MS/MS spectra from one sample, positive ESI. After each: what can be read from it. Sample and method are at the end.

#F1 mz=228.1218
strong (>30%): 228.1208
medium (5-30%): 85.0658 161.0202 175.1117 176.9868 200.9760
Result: Ion formula C9H19NNaO4+; adduct and structure open. This ion alone may not settle the call. Retention time: 253 s.

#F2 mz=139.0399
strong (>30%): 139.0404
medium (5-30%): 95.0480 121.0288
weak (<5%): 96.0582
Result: [M+H]+ of C7H6O3, probably 4-Hydroxybenzoic acid, O=C(O)c1ccc(O)cc1. A better scan would help confirm this. Retention time: 254 s.
Assigned peaks: 95.0480: C6H7O+ (loss of CO2); 121.0288: C7H5O2+ (loss of H2O); 139.0404: precursor
Structure candidates for C7H6O3 [M+H]+, most likely first: 4-Hydroxybenzoic acid, O=C(O)c1ccc(O)cc1: 71%; 3-hydroxybenzoic acid, O=C(O)c1cccc(O)c1: 6%; none of these: 23%

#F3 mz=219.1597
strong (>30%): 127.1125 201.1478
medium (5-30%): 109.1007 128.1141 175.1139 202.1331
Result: A weak lead: MG 8:0, C11H22O4, [M+H]+. Retention time: 255 s.
Assigned peaks: 109.1007: C8H13+; 127.1125: C8H15O+ (loss of C3H8O3); 201.1478: C11H21O3+ (loss of H2O)

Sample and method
Source: Homo sapiens
Mass spectrometer: maXis
Preparation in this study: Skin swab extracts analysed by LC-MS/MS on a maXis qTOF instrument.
Run details: material: skin swab extract
Study: skin swabs
